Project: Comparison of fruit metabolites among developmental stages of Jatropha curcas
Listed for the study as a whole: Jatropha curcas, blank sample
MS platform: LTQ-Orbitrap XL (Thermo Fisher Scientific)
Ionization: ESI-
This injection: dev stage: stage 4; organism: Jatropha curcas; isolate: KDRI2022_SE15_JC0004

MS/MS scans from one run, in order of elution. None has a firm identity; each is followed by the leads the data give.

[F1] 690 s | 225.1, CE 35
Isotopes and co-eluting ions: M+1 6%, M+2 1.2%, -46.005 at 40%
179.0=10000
Ion formula C7H13O8-; adduct and structure open. This scan alone may not settle the call.

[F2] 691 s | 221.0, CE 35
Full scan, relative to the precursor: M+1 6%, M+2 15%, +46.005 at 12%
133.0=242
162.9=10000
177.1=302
Best ion formula, uncertain: C8H5Cl2O3-. The selected precursor is its M+2 isotope peak.

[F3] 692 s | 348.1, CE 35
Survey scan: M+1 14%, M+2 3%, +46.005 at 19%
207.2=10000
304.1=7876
Best ion formula, uncertain: C16H18N3O4S-. This scan alone may not settle the call.

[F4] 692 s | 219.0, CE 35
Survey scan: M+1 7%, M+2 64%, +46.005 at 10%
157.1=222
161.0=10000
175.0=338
Ion C8H5Cl2O3-, likely [M-H]- of C8H6Cl2O3; structure open. This scan alone may not settle the call.
Candidates for C8H6Cl2O3 [M-H]-, with the chance of each: 2,4-Dichlorophenoxyacetic acid, O=C(O)COc1ccc(Cl)cc1Cl 26% | 3,4-dichlorophenoxyacetic acid, O=C(O)COc1ccc(Cl)c(Cl)c1 10% | other 64%

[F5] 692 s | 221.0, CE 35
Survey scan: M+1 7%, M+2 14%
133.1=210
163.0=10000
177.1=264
Best ion formula, uncertain: C8H5Cl2O3-. The selected precursor is its M+2 isotope peak.

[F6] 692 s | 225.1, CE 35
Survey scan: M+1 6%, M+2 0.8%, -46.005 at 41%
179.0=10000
Ion formula C7H13O8-; adduct and structure open. This scan alone may not settle the call.

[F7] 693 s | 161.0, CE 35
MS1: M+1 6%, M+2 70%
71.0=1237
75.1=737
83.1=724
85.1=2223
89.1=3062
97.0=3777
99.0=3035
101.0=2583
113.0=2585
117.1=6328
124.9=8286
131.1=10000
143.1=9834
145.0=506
Best ion formula, uncertain: C6H3Cl2O-. May be an in-source fragment.

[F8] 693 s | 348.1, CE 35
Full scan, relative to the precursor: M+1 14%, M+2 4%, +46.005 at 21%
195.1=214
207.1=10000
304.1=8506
Best ion formula, uncertain: C16H18N3O4S-. This scan alone may not settle the call.
